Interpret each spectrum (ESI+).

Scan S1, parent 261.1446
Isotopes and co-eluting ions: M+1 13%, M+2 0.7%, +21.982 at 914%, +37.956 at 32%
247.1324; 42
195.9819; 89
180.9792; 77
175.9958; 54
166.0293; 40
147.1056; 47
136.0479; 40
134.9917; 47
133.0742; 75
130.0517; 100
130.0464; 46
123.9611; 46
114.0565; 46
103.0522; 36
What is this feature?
Composition C11H21N2O5+; not identified further. A better scan would help confirm this. Much of the strong signal is not assigned to this ion. Retention 2.7 min. Energy setting: 15.

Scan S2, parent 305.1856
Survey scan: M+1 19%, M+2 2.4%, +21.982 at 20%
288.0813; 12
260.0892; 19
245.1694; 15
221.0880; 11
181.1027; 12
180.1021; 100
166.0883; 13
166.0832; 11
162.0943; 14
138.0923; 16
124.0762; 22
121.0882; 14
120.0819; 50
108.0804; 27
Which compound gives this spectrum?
Tentative composition C17H25N2O3+. Retention 3.0 min. Energy setting: 15.
Assigned peaks: 180.1021 C10H14NO2+; 138.0923 C8H12NO+; 124.0762 C7H10NO+; 120.0819 C8H10N+; 108.0804 C7H10N+

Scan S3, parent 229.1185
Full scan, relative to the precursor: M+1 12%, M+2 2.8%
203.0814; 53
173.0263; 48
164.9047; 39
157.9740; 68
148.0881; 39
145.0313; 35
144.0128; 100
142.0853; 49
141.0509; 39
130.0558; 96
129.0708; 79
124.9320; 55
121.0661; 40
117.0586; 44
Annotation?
Small ions: 121.0661 C8H9O+. Retention 3.2 min. Energy setting: 15.

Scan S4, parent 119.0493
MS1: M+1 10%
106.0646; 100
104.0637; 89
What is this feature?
Tentative composition C8H7O+. Possibly formed in the source. Much of the strong signal is not assigned to this ion. Retention 3.3 min. Energy setting: 15.

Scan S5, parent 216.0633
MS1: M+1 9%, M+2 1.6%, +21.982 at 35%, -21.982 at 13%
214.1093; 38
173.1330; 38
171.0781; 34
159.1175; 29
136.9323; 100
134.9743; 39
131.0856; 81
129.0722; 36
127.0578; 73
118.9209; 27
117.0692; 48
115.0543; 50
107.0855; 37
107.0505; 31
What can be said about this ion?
Tentative composition C10H11NNaO3+. This ion alone may not settle the call. Much of the strong signal is not assigned to this ion. Retention 3.3 min. Energy setting: 15.

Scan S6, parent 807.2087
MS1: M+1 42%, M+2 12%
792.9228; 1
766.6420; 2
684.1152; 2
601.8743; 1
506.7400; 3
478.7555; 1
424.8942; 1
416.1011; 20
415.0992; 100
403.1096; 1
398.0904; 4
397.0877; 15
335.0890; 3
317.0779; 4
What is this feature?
Tentative composition C38H40NaO18+. A better scan would help confirm this. Retention 3.6 min. Energy setting: 15.
Assigned peaks: 317.0779 C18H14NaO4+

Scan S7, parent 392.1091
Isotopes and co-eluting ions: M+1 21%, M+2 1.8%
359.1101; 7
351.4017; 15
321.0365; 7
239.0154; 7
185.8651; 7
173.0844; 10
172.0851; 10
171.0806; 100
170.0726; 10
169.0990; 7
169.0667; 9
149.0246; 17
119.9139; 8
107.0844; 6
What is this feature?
Tentative formulas, best first: C18H22N3O3S2+ (78% of fragment height). Retention 3.6 min. Energy setting: 15.

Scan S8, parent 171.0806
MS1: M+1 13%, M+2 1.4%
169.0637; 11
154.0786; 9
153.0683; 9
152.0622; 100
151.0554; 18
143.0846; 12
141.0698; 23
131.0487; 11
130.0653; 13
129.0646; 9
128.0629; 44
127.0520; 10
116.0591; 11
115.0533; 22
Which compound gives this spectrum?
Likely formula C12H10O ([M+H]+, ion C12H11O+). Retention 3.8 min. Energy setting: 15.
Assigned peaks: 143.0846 C11H11+; 141.0698 C11H9+; 131.0487 C9H7O+; 115.0533 C9H7+

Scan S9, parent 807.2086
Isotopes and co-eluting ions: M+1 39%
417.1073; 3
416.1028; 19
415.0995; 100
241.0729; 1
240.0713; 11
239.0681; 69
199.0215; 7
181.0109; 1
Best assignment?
Tentative composition C38H40NaO18+. Retention 4.0 min. Energy setting: 15.
Assigned peaks: 239.0681 C13H12NaO3+; 199.0215 C6H8NaO6+

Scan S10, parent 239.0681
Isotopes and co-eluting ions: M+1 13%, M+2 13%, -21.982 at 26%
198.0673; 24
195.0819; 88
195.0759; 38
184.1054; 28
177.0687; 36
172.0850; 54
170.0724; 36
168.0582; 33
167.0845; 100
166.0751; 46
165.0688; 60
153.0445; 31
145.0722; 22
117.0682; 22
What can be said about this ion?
Composition C13H12NaO3+; not identified further. This ion alone may not settle the call. Retention 4.0 min. Energy setting: 15.

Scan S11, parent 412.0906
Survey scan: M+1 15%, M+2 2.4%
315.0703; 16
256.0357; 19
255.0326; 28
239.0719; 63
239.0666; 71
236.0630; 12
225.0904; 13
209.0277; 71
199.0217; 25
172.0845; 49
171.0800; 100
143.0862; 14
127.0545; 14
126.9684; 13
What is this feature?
Small ions: 143.0862 C11H11+, 127.0545 C10H7+. Tentative formulas, best first: C16H19N3O8P+ (100% of fragment height). Retention 4.0 min. Energy setting: 15.

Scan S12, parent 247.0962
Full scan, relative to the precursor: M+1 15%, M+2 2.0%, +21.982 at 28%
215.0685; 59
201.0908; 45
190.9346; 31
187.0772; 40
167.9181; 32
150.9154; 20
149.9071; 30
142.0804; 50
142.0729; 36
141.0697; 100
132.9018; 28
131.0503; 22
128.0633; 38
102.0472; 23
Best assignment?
Composition C14H15O4+; not identified further. Retention 4.1 min. Energy setting: 15.

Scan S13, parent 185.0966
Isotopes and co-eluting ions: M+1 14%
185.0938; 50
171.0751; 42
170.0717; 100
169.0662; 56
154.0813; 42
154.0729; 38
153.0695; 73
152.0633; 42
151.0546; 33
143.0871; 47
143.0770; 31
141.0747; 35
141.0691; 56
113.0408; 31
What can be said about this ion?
Losses from the precursor: CH4O to 153.0695, C2H2O to 143.0871. Tentative formulas, best first: C13H13O+ (44% of fragment height). If C13H13O+: fragment formulas: 169.0662 C12H9O+, 153.0695 C12H9+, 151.0546 C12H7+, 143.0871 C11H11+, 141.0691 C11H9+. Retention 5.3 min. Energy setting: 15.

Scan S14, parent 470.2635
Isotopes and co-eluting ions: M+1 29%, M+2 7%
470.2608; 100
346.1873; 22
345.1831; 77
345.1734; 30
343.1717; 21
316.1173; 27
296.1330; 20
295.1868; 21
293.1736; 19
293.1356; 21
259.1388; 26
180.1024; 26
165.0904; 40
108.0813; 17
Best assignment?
Small ions: 108.0813 C7H10N+. Retention 6.1 min. Energy setting: 15.

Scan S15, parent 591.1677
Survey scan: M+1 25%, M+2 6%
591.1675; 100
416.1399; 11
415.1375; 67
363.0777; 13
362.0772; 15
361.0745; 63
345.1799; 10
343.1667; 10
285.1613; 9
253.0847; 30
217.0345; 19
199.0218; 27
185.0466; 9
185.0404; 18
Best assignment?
Tentative composition C26H32NaO14+. Retention 6.5 min. Energy setting: 15.
Assigned peaks: 591.1675 C26H32NaO14+ precursor; 415.1375 C20H24NaO8+; 345.1799 C22H26NaO2+; 217.0345 C8H9O7+; 199.0218 C6H8NaO6+

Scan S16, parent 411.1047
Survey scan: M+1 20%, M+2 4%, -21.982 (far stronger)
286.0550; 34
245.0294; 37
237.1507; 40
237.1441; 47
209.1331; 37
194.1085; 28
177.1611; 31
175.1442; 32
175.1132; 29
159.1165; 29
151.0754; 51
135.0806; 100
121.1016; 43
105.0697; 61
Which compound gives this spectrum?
Tentative composition C20H20NaO8+. This ion alone may not settle the call. Retention 6.6 min. Energy setting: 15.
Assigned peaks: 245.0294 C9H9O8+; 209.1331 C16H17+; 175.1132 C12H15O+; 159.1165 C12H15+; 151.0754 C9H11O2+; 135.0806 C9H11O+; 121.1016 C9H13+; 105.0697 C8H9+

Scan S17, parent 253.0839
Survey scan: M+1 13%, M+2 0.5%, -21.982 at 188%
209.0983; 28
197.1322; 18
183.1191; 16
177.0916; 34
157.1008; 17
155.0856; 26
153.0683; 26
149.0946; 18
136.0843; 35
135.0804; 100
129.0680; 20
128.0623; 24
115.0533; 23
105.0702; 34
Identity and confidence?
[M+Na]+ of C14H14O3; best candidate, uncertain: Kawain, COC1=CC(=O)OC(C=Cc2ccccc2)C1. Retention 6.6 min. Energy setting: 15.
Assigned peaks: 177.0916 C11H13O2+; 157.1008 C12H13+; 155.0856 C12H11+; 135.0804 C9H11O+; 105.0702 C8H9+
Chance of each structure for C14H14O3 [M+Na]+: Kawain, COC1=CC(=O)OC(C=Cc2ccccc2)C1, p=0.56; not listed, p=0.44

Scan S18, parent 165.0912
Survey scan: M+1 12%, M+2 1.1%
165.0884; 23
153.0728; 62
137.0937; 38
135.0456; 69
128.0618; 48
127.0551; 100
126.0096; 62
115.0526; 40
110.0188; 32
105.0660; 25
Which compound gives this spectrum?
Tentative composition C10H13O2+. Retention 6.9 min. Energy setting: 15.

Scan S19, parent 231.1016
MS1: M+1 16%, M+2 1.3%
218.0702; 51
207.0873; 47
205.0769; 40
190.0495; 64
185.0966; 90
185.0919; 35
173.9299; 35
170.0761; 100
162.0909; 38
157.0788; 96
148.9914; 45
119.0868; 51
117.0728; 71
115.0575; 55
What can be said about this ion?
Tentative composition C14H15O3+. The call may need more than this one scan. Much of the strong signal is not assigned to this ion. Retention 7.4 min. Energy setting: 15.

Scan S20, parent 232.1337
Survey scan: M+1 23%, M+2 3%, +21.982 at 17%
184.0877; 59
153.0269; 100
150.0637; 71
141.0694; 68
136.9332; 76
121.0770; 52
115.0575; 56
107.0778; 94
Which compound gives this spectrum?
Tentative composition C14H18NO2+. Much of the strong signal is not assigned to this ion. Retention 7.9 min. Energy setting: 15.

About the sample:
Acquired on: Waters SYNAPT G2-S
